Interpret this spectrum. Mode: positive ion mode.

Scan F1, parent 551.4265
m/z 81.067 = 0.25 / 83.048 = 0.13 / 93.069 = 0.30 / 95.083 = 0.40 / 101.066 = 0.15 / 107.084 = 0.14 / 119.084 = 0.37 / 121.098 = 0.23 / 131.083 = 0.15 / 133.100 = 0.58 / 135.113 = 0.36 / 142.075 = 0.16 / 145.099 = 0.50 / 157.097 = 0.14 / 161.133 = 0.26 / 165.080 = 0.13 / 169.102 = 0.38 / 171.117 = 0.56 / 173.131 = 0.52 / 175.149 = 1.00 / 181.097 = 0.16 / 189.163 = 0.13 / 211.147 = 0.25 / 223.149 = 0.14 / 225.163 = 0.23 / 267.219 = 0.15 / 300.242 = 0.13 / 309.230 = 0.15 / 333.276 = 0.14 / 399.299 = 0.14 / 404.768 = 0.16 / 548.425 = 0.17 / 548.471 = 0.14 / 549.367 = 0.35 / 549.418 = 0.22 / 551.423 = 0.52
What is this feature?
Ion formula C40H55O+; adduct and structure open. This scan alone may not settle the call. RT 495 s.

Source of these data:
Organism or sample type: Homo sapiens
MS platform: maXis
Preparation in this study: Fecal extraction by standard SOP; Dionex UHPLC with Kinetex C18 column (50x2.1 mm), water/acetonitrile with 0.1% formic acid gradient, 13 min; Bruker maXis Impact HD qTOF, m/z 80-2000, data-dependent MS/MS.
This injection: material: feces
Project: Danone fermentation study
